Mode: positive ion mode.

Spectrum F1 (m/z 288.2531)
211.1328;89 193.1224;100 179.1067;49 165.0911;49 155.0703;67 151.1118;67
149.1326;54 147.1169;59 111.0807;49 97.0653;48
No formula scored well. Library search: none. tR 7.3 min.

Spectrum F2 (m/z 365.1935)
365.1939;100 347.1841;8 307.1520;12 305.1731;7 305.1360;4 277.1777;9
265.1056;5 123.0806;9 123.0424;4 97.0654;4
Ion formula probably C18H30NaO6+. tR 7.4 min.
Annotated peaks: 97.0654 = C6H9O+; 123.0424 = C5H8NaO2+; 265.1056 = C12H18NaO5+; 277.1777 = C15H26NaO3+; 305.1360 = C15H22NaO5+; 305.1731 = C16H26NaO4+; 307.1520 = C15H24NaO5+; 347.1841 = C18H28NaO5+; 365.1939 = C18H30NaO6+ precursor

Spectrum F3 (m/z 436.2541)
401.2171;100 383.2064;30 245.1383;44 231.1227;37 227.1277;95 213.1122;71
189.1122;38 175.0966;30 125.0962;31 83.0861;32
Ion formula probably C20H38NO9+. tR 7.4 min.
Annotated peaks: 83.0861 = C6H11+; 125.0962 = C8H13O+; 175.0966 = C8H15O4+; 189.1122 = C9H17O4+; 213.1122 = C11H17O4+; 227.1277 = C12H19O4+; 231.1227 = C11H19O5+; 245.1383 = C12H21O5+; 383.2064 = C20H31O7+; 401.2171 = C20H33O8+

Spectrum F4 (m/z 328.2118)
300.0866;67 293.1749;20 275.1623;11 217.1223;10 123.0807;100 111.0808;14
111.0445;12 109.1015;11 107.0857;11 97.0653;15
C17H30NO5+; most likely C17H26O5 as [M+NH4]+. No structure assigned. tR 7.4 min.
Annotated peaks: 97.0653 = C6H9O+; 107.0857 = C8H11+; 109.1015 = C8H13+; 111.0445 = C6H7O2+; 111.0808 = C7H11O+; 217.1223 = C14H17O2+; 293.1749 = C17H25O4+

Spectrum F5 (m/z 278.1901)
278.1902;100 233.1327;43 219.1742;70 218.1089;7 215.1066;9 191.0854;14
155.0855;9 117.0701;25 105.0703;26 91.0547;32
Ion formula probably C20H24N+. Likely class: Dibenzocycloheptenes. tR 7.4 min.
Annotated peaks: 91.0547 = C7H7+; 105.0703 = C8H9+; 117.0701 = C9H9+; 155.0855 = C12H11+; 191.0854 = C15H11+; 218.1089 = C17H14+•; 233.1327 = C18H17+; 278.1902 = C20H24N+ precursor

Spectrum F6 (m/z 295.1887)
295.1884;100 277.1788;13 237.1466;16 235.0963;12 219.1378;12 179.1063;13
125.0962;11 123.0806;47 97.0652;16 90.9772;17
Neutral losses: H2O to 277.1788. By mass alone: 125.0962 C8H13O+, 97.0652 C6H9O+. No formula scored well. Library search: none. tR 7.4 min.

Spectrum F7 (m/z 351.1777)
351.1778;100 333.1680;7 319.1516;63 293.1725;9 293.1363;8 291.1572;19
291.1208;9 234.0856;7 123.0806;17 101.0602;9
C17H28NaO6+; most likely C17H28O6 as [M+Na]+. No structure assigned. tR 7.4 min.
Annotated peaks: 101.0602 = C5H9O2+; 291.1208 = C14H20NaO5+; 291.1572 = C15H24NaO4+; 293.1363 = C14H22NaO5+; 293.1725 = C15H26NaO4+; 319.1516 = C16H24NaO5+; 333.1680 = C17H26NaO5+; 351.1778 = C17H28NaO6+ precursor

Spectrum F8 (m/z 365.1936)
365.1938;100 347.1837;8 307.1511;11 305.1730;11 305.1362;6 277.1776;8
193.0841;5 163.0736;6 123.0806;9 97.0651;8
Ion formula probably C18H30NaO6+. tR 7.5 min.
Annotated peaks: 97.0651 = C6H9O+; 163.0736 = C8H12NaO2+; 193.0841 = C9H14NaO3+; 277.1776 = C15H26NaO3+; 305.1362 = C15H22NaO5+; 305.1730 = C16H26NaO4+; 307.1511 = C15H24NaO5+; 347.1837 = C18H28NaO5+; 365.1938 = C18H30NaO6+ precursor

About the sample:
Mass spectrometer: Q Exactive
Study design: Seawater dissolved organic matter from a California red tide event was profiled by LC-MS/MS in positive mode. Samples were acquired with standard data-dependent acquisition and with IODA-guided acquisition, across several sample types and sites with triplicate injections.
Run type: blank
Method: IODA acquisition, positive mode
Data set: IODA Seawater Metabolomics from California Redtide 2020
